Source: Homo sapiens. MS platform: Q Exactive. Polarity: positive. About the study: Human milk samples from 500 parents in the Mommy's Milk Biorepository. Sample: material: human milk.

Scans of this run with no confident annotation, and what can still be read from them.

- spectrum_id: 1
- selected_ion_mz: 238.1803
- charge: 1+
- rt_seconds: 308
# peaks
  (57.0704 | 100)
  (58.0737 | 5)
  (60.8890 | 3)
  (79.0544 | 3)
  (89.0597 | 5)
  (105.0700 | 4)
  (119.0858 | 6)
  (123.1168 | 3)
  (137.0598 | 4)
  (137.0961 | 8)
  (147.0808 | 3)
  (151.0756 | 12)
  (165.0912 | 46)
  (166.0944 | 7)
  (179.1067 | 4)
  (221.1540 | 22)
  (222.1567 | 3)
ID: Precursor loses NH3 to 221.1540. [M+NH4]+ of C14H20O2; best candidate, uncertain: 2,6-Di-tert-butyl-1,4-benzoquinone, CC(C)(C)C1=CC(=O)C=C(C(C)(C)C)C1=O.
Ranked candidates for C14H20O2 [M+NH4]+: 2,6-Di-tert-butyl-1,4-benzoquinone, CC(C)(C)C1=CC(=O)C=C(C(C)(C)C)C1=O 0.62; CC(C)(C)C1=CC(=O)C(C(C)(C)C)=CC1=O 0.12; not listed 0.26

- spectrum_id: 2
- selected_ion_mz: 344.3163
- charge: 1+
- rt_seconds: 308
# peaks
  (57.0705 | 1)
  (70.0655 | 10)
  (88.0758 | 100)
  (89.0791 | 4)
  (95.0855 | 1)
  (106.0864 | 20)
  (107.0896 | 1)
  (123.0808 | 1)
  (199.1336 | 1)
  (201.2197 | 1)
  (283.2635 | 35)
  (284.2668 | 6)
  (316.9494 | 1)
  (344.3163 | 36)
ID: [M+H]+ of C20H41NO3; a weak lead is N,N-bis(2-hydroxyethyl)hexadecanamide, CCCCCCCCCCCCCCCC(=O)N(CCO)CCO or something close to it. Class: Fatty Acyls.
Ranked candidates for C20H41NO3 [M+H]+: N,N-bis(2-hydroxyethyl)hexadecanamide, CCCCCCCCCCCCCCCC(=O)N(CCO)CCO 0.66; 2-(2-hydroxyethylamino)ethyl hexadecanoate, CCCCCCCCCCCCCCCC(=O)OCCNCCO (in silico) 0.04; not listed 0.30

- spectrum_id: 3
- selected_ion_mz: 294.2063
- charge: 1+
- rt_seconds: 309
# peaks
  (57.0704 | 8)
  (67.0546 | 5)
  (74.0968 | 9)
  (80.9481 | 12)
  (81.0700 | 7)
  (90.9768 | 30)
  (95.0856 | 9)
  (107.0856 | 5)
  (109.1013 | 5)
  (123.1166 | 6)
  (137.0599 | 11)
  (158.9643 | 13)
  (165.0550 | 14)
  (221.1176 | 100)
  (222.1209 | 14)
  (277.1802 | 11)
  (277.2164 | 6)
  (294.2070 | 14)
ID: Precursor loses NH3 to 277.1802. Best ion formula, uncertain: C17H28NO3+.

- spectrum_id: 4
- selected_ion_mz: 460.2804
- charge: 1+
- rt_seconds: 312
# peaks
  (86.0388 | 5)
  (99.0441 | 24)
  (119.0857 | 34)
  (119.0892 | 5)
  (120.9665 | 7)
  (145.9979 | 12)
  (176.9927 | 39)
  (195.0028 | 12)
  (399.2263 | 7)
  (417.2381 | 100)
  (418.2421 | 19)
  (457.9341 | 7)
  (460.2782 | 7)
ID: A weak lead: LPE O-16:1, C21H44NO6P, [M+Na]+.

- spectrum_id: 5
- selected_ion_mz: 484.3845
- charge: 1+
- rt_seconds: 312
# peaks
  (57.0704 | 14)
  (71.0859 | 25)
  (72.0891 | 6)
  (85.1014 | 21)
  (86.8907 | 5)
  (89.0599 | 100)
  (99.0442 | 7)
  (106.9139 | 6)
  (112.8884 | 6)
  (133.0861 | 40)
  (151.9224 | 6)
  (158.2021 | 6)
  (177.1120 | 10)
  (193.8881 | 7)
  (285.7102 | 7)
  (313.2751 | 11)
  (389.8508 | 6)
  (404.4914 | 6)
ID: Assigned ions: 133.0861 C6H13O3+, 89.0599 C4H9O2+, 85.1014 C6H13+, 71.0859 C5H11+. [M+NH4]+ of C24H50O8; a weak lead is CCCCCCCCCCOCCOCCOCCOCCOCCOCCOCCO or something close to it.
Ranked candidates for C24H50O8 [M+NH4]+: CCCCCCCCCCOCCOCCOCCOCCOCCOCCOCCO 0.64; CC(C)CCCCCCCOCCOCCOCCOCCOCCOCCOCCO 0.03; not listed 0.33

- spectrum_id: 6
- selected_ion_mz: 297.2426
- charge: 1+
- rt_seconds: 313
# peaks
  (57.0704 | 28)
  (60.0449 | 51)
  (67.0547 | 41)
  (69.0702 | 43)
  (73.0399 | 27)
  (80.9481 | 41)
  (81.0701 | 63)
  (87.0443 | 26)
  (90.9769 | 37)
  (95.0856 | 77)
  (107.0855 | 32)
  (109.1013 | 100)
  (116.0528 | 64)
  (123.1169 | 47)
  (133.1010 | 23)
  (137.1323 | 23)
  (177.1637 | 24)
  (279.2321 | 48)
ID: Precursor loses H2O to 279.2321. Peaks explained: 279.2321 C18H31O2+, 123.1169 C9H15+, 109.1013 C8H13+, 95.0856 C7H11+, 81.0701 C6H9+, 69.0702 C5H9+. Likely formula C18H32O3 ([M+H]+, ion C18H33O3+).
Ranked candidates for C18H32O3 [M+H]+: CC(=O)OCCC1C(C)(O)CCC2C(C)(C)CCCC21C 0.06; Fusarisolin D, CC=C(C)C=C(C)CC(C)CCCCC(O)C(C)C(=O)O 0.05; not listed 0.89

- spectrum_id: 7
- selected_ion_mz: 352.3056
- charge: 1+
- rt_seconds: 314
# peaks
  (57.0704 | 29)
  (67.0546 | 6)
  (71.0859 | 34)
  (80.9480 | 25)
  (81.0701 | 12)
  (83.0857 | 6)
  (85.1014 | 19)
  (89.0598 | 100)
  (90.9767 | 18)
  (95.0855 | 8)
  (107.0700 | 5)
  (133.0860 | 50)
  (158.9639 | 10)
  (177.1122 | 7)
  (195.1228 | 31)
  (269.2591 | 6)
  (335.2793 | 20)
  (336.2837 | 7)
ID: Precursor loses NH3 to 335.2793. [M+NH4]+ of C18H38O5; a weak lead is 2-[2-[2-(2-decoxyethoxy)ethoxy]ethoxy]ethanol, CCCCCCCCCCOCCOCCOCCOCCO or something close to it.
Ranked candidates for C18H38O5 [M+NH4]+: 2-[2-[2-(2-decoxyethoxy)ethoxy]ethoxy]ethanol, CCCCCCCCCCOCCOCCOCCOCCO 0.61; 2-[2-[2-[2-(8-methylnonoxy)ethoxy]ethoxy]ethoxy]ethanol, CC(C)CCCCCCCOCCOCCOCCOCCO 0.07; not listed 0.32

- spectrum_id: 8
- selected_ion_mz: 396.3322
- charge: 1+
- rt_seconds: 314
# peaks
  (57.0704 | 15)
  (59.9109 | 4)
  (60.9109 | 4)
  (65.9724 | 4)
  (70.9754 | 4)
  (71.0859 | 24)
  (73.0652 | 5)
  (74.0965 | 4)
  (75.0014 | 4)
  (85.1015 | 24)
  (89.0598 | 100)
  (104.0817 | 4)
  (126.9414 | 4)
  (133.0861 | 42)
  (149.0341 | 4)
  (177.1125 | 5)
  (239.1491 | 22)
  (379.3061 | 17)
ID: Precursor loses NH3 to 379.3061. [M+NH4]+ of C20H42O6; a weak lead is 2-[2-[2-[2-(2-decoxyethoxy)ethoxy]ethoxy]ethoxy]ethanol, CCCCCCCCCCOCCOCCOCCOCCOCCO or something close to it.
Ranked candidates for C20H42O6 [M+NH4]+: 2-[2-[2-[2-(2-decoxyethoxy)ethoxy]ethoxy]ethoxy]ethanol, CCCCCCCCCCOCCOCCOCCOCCOCCO 0.50; CCCCC(C)CCCCOCCOCCOCCOCCOCCO 0.06; CCCCCCC(C)CCOCCOCCOCCOCCOCCO 0.05; CC(C)CCCCCCCOCCOCCOCCOCCOCCO 0.04; CCCCCC(C)CCCOCCOCCOCCOCCOCCO 0.04; not listed 0.31

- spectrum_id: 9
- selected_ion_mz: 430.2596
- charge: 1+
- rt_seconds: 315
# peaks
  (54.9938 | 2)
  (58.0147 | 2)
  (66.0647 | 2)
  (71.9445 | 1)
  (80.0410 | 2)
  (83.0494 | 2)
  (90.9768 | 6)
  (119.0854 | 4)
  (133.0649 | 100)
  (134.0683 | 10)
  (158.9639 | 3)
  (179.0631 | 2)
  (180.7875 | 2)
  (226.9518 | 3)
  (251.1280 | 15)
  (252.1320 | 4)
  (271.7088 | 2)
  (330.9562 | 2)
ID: Best ion formula, uncertain: C20H41NNaO5S+. Another ion of the same compound would help confirm this.

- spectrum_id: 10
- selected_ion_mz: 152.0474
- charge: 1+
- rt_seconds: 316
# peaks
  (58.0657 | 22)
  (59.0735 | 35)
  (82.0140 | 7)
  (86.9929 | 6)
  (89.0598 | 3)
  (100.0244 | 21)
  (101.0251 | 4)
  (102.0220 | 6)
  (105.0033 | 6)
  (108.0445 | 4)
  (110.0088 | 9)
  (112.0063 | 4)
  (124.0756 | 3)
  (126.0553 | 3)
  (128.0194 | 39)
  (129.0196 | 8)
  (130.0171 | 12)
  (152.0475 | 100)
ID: Best ion formula, uncertain: C6H11KNO+. Another ion of the same compound would help confirm this.

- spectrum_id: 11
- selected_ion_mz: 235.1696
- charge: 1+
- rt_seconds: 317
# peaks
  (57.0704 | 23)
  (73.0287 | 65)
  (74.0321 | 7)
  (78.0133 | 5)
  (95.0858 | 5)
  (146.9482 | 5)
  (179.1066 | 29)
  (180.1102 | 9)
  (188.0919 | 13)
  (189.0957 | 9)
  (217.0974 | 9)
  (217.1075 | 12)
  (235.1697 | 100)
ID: Precursor loses C4H8 to 179.1066. Fragment formulas: 179.1066 C11H15O2+, 73.0287 C3H5O2+, 57.0704 C4H9+. [M+H]+ of C15H22O2; best candidate, uncertain: 3,5-Ditert-butyl-4-hydroxybenzaldehyde, CC(C)(C)c1cc(C=O)cc(C(C)(C)C)c1O.
Ranked candidates for C15H22O2 [M+H]+: 3,5-Ditert-butyl-4-hydroxybenzaldehyde, CC(C)(C)c1cc(C=O)cc(C(C)(C)C)c1O 0.58; 3,5-Di-tert-butylsalicylaldehyde, CC(C)(C)c1cc(C=O)c(O)c(C(C)(C)C)c1 0.29; not listed 0.13

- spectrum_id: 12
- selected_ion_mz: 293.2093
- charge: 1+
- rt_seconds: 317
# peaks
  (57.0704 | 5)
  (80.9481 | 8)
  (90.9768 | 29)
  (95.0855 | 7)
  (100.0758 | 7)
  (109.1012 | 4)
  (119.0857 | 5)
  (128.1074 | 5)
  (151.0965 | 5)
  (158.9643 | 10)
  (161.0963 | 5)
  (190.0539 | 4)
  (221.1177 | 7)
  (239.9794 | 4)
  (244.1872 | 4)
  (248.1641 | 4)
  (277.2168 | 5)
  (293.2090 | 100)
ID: Best ion formula, uncertain: C16H30NaO3+. Another ion of the same compound would help confirm this.

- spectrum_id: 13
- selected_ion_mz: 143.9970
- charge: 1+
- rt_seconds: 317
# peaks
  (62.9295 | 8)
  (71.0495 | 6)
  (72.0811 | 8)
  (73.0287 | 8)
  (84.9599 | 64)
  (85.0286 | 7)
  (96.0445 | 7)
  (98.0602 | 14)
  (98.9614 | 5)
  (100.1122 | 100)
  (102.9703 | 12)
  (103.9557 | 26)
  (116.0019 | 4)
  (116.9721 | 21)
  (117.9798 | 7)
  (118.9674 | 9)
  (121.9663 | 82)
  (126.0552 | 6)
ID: No confident formula. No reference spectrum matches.

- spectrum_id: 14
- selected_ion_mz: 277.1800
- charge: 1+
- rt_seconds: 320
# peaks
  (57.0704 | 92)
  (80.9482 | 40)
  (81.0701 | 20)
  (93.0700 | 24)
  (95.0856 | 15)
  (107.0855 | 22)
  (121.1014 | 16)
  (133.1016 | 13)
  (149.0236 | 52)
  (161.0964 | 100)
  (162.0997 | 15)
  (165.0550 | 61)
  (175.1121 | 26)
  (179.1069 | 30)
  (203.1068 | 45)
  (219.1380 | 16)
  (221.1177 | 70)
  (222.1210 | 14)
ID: Precursor loses C4H8 to 221.1177. Likely formula C17H24O3 ([M+H]+, ion C17H25O3+).

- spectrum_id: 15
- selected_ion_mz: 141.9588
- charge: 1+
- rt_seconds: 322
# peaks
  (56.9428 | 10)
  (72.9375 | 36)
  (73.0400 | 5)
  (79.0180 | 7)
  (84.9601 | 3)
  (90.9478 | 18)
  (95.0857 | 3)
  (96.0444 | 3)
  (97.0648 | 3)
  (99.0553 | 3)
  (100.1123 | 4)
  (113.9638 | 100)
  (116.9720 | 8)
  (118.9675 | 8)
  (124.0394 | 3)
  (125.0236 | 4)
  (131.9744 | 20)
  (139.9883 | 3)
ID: Likely inorganic or metal-containing ion.

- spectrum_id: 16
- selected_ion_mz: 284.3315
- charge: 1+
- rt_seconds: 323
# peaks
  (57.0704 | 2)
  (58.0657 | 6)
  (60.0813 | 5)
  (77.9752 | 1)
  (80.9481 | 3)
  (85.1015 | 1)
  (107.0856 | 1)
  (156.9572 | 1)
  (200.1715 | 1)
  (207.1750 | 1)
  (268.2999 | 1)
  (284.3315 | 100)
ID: [M]+ of C19H42N; a weak lead is cetrimonium, CCCCCCCCCCCCCCCC[N+](C)(C)C or something close to it.
Ranked candidates for C19H42N [M]+: cetrimonium, CCCCCCCCCCCCCCCC[N+](C)(C)C 0.66; trimethyl(4,8,12-trimethyltridecyl)azanium, CC(C)CCCC(C)CCCC(C)CCC[N+](C)(C)C 0.09; not listed 0.25

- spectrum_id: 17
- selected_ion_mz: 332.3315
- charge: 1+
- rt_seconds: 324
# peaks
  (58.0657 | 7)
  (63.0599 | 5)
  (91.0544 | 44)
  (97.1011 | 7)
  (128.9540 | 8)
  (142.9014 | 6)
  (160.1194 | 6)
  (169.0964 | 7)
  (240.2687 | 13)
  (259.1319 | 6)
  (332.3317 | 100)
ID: Likely Benzyl-dimethyl-tetradecylammonium, CCCCCCCCCCCCCC[N+](C)(C)Cc1ccccc1 or a close isomer (C23H42N, [M]+).
Ranked candidates for C23H42N [M]+: Benzyl-dimethyl-tetradecylammonium, CCCCCCCCCCCCCC[N+](C)(C)Cc1ccccc1 0.89; not listed 0.11

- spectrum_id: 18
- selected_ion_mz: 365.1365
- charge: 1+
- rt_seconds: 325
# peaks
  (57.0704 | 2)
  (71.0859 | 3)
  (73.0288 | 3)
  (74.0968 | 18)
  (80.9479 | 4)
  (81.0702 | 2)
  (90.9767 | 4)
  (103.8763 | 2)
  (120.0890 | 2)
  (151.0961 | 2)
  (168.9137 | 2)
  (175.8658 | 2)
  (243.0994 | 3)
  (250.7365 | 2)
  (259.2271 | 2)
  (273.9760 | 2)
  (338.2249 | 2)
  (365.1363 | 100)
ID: Composition C20H22NaO5+; not identified further. Another ion of the same compound would help confirm this.

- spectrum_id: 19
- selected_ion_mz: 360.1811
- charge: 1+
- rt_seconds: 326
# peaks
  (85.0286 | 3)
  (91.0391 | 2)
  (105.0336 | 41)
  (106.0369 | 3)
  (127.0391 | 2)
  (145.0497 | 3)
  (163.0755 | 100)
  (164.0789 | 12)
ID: Main product ions: 163.0755 C10H11O2+, 105.0336 C7H5O+. [M+NH4]+ of C20H22O5; best candidate, uncertain: Di(propylene glycol) dibenzoate, CC(COCC(C)OC(=O)c1ccccc1)OC(=O)c1ccccc1.
Ranked candidates for C20H22O5 [M+NH4]+: Di(propylene glycol) dibenzoate, CC(COCC(C)OC(=O)c1ccccc1)OC(=O)c1ccccc1 0.63; 2-(2-benzoyloxypropoxy)propyl benzoate, CC(COC(=O)c1ccccc1)OCC(C)OC(=O)c1ccccc1 0.14; 2-(1-benzoyloxypropan-2-yloxy)propyl benzoate, CC(COC(=O)c1ccccc1)OC(C)COC(=O)c1ccccc1 0.06; 3-(3-benzoyloxypropoxy)propyl benzoate, O=C(OCCCOCCCOC(=O)c1ccccc1)c1ccccc1 0.04; not listed 0.13

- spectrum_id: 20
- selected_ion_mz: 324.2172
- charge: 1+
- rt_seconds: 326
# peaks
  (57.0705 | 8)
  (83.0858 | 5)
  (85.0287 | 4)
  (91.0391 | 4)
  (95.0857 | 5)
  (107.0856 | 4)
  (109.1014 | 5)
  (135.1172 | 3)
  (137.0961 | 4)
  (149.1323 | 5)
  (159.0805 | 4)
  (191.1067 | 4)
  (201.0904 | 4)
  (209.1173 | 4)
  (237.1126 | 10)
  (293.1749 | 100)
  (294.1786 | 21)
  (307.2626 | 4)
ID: Precursor loses CH5N to 293.1749. Best ion formula, uncertain: C18H30NO4+.

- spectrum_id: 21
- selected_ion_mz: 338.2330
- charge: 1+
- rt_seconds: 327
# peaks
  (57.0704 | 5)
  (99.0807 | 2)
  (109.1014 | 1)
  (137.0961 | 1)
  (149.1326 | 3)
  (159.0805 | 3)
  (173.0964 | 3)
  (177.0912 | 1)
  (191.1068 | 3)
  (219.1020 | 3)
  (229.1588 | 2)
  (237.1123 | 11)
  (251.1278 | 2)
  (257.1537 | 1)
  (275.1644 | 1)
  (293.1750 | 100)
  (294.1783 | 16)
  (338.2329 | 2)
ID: Precursor loses C2H7N to 293.1750. Best ion formula, uncertain: C19H32NO4+. A better scan would help confirm this.

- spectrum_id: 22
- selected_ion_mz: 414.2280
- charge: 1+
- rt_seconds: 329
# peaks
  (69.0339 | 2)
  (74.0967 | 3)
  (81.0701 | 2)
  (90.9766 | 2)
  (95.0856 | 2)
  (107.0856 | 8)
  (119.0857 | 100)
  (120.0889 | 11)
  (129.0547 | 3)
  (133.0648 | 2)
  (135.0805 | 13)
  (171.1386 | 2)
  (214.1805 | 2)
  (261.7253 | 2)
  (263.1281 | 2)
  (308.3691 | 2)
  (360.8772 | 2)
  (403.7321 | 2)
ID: Likely formula C24H28O5 ([M+NH4]+, ion C24H32NO5+).

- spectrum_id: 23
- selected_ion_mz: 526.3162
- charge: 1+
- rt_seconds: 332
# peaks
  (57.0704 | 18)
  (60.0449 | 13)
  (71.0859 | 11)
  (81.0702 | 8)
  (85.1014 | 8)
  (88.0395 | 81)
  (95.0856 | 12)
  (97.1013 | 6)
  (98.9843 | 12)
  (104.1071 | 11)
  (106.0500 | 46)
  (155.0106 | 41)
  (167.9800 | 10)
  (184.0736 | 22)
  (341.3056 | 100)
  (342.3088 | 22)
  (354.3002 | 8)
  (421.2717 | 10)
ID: Main product ions: 341.3056 C21H41O3+, 155.0106 C3H8O5P+, 106.0500 C3H8NO3+, 88.0395 C3H6NO2+. A weak lead: LPS 18:0, C24H48NO9P, [M+H]+.

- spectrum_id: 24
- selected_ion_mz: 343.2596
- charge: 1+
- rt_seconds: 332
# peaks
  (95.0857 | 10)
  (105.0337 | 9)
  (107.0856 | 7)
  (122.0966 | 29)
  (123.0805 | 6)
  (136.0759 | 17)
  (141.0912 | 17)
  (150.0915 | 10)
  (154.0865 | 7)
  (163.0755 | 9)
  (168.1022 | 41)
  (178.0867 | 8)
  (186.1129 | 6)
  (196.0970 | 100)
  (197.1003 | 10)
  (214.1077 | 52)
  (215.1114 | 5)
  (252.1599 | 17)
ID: Likely formula C18H31NO4 ([M+NH4]+, ion C18H35N2O4+).

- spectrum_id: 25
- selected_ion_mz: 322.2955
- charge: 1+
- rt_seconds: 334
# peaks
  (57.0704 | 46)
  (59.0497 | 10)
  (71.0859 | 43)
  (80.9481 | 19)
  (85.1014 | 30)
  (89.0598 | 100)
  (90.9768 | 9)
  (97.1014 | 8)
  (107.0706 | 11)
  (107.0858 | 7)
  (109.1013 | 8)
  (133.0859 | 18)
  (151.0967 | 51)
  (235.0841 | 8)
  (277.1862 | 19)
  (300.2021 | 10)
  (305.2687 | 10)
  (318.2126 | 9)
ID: [M+NH4]+ of C17H36O4; a weak lead is 2-[2-(2-undecoxyethoxy)ethoxy]ethanol, CCCCCCCCCCCOCCOCCOCCO or something close to it.
Ranked candidates for C17H36O4 [M+NH4]+: 2-[2-(2-undecoxyethoxy)ethoxy]ethanol, CCCCCCCCCCCOCCOCCOCCO 0.69; not listed 0.31
